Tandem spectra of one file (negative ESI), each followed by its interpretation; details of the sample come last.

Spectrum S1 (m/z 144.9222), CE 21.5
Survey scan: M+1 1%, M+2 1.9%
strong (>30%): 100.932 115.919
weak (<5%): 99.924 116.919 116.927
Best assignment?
Reads as inorganic or metal-containing ion. Elutes at 1.4 min.

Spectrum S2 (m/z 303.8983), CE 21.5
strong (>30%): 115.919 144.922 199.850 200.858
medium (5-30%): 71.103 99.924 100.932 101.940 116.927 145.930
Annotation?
Reads as inorganic or metal-containing ion. Elutes at 1.4 min.

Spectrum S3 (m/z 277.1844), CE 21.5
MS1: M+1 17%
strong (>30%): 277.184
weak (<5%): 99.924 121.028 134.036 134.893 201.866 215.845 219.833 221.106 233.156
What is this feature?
Best ion formula, uncertain: C14H29O3S-. Elutes at 1.4 min.

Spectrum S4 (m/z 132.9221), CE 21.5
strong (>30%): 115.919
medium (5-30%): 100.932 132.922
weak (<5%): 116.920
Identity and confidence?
Reads as inorganic or metal-containing ion. This scan alone may not settle the call. Elutes at 1.5 min.

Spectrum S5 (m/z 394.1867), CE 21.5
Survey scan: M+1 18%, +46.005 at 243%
strong (>30%): 334.166 [C18H24NO5- (C2H4O2 lost)]
weak (<5%): 112.002 294.171 394.187 [C20H28NO7- (precursor)]
What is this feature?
Best ion formula, uncertain: C20H28NO7-. Elutes at 1.5 min.

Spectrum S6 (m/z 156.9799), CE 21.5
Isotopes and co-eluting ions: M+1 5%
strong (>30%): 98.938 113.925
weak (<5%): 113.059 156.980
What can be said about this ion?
Reads as inorganic or metal-containing ion. Elutes at 1.4 min.

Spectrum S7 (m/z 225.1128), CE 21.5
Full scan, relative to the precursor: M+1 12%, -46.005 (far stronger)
strong (>30%): 179.107 [C11H15O2- (CH2O2 lost)]
medium (5-30%): 69.903 181.159
Which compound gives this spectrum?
Best ion formula, uncertain: C12H17O4-. Elutes at 1.4 min.

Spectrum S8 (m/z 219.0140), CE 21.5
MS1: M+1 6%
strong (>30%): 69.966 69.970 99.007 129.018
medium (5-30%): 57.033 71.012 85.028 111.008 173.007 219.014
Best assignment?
Best ion formula, uncertain: C7H7O8-. Much of the strong signal is not assigned to this ion. Elutes at 1.4 min.

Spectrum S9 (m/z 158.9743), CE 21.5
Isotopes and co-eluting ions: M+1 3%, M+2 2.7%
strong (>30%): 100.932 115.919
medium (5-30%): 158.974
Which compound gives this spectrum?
Reads as inorganic or metal-containing ion. Elutes at 1.5 min.

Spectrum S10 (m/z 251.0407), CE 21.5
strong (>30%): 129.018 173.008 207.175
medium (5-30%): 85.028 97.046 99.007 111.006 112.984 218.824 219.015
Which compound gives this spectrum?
Ion formula C8H11O9-; adduct and structure open. The spectrum may be mixed. Elutes at 1.4 min.

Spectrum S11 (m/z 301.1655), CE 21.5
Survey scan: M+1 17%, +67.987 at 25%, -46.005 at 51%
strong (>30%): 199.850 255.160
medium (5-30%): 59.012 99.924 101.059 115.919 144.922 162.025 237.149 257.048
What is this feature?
Ion formula C15H25O6-; adduct and structure open. Elutes at 1.4 min.

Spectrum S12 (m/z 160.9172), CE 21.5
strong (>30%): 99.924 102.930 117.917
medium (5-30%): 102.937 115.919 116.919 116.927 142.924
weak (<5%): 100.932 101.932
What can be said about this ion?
Reads as inorganic or metal-containing ion. The spectrum may be mixed. Elutes at 1.5 min.

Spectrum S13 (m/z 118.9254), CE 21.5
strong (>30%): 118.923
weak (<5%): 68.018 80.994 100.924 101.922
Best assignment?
Reads as inorganic or metal-containing ion. The spectrum may be mixed. Elutes at 1.4 min.

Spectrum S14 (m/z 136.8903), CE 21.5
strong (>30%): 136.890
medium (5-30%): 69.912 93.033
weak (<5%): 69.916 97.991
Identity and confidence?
Reads as inorganic or metal-containing ion. This scan alone may not settle the call. Elutes at 1.4 min.

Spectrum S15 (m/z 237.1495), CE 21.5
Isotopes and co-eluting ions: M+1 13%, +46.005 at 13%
strong (>30%): 237.149 [C14H21O3- (precursor)]
medium (5-30%): 71.032 71.037 177.091 [C11H13O2- (C3H8O lost)] 179.107 [C11H15O2- (C3H6O lost)] 180.078 [C10H12O3-•] 209.154 [C13H21O2- (CO lost)]
weak (<5%): 65.974 193.159 [C13H21O- (CO2 lost)]
What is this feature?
Ion formula C14H21O3-; adduct and structure open. This scan alone may not settle the call. Elutes at 1.5 min.

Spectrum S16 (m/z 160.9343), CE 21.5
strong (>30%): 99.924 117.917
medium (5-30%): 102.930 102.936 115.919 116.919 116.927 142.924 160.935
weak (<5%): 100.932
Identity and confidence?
Reads as inorganic or metal-containing ion. The spectrum may be mixed. Elutes at 1.5 min.

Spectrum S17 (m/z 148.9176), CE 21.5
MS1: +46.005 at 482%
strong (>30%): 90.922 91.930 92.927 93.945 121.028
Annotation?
Reads as inorganic or metal-containing ion. Elutes at 1.4 min.

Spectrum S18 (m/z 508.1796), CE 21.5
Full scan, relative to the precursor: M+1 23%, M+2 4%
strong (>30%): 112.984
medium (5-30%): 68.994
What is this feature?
Best ion formula, uncertain: C22H31NNaO11-. This ion alone may not settle the call. Elutes at 1.4 min.

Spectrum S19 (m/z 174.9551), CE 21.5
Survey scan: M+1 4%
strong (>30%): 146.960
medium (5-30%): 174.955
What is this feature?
Reads as inorganic or metal-containing ion. Elutes at 1.4 min.

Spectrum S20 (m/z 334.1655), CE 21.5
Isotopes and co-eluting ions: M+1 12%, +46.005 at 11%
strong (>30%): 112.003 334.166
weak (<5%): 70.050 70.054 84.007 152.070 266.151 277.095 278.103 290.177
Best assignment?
Best ion formula, uncertain: C18H24NO5-. Elutes at 1.4 min.

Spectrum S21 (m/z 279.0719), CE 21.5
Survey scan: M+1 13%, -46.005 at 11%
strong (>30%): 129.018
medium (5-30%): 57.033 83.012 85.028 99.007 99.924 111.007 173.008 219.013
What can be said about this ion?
Ion formula C10H15O9-; adduct and structure open. Elutes at 1.4 min.

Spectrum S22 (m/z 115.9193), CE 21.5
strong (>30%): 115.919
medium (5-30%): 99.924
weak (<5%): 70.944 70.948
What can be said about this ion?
Reads as inorganic or metal-containing ion. This scan alone may not settle the call. Elutes at 1.5 min.

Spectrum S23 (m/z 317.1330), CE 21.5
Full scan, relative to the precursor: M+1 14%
strong (>30%): 219.059 [C11H11N2OS- (C6H10O lost)] 275.123 [C15H19N2OS- (C2H2O lost)]
medium (5-30%): 115.075 284.781 317.131 [C17H21N2O2S- (precursor)]
weak (<5%): 57.027 140.912 275.093
Identity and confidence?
Ion C17H21N2O2S-, likely [M-H]- of C17H22N2O2S; structure open. Elutes at 1.4 min.

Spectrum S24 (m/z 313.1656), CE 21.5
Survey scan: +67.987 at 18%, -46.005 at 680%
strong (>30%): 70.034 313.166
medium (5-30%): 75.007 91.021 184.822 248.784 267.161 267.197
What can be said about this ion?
Best ion formula, uncertain: C16H25O6-. Elutes at 1.3 min.

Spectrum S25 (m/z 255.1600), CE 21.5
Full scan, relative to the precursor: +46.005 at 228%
strong (>30%): 101.059 211.170 [C13H23O2- (CO2 lost)] 255.160 [C14H23O4- (precursor)]
medium (5-30%): 59.012 237.148
weak (<5%): 114.933 125.059 198.089 213.148 253.263
Identity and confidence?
Ion C14H23O4-, likely [M-H]- of C14H24O4; structure open. Elutes at 1.4 min.

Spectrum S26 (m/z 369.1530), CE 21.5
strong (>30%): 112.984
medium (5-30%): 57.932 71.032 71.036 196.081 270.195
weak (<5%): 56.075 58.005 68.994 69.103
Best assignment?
Best ion formula, uncertain: C16H26NaO8-. This ion alone may not settle the call. Elutes at 1.5 min.

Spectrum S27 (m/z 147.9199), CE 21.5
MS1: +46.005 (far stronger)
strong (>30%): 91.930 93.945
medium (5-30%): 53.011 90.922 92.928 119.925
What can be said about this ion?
Reads as inorganic or metal-containing ion. Elutes at 1.4 min.

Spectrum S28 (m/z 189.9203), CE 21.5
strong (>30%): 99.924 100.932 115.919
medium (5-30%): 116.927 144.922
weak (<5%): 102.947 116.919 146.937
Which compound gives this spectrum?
Reads as inorganic or metal-containing ion. Elutes at 1.4 min.

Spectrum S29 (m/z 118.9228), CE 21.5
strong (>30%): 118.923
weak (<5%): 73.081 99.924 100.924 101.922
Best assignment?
Reads as inorganic or metal-containing ion. The spectrum may be mixed. Elutes at 1.5 min.

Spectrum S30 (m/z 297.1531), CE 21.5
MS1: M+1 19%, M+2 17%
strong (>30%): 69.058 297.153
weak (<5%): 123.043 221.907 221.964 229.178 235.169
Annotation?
Best ion formula, uncertain: C16H25O3S-. This scan alone may not settle the call. Elutes at 1.4 min.

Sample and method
Source: Solanum lycopersicum
Acquired on: Thermo Q Exactive Plus Orbitrap
Strain: Moneymaker
Method: C30 reversed phase, negative mode
Material: roots
Treatment: hypoxia (48 h waterlogging)
Extract: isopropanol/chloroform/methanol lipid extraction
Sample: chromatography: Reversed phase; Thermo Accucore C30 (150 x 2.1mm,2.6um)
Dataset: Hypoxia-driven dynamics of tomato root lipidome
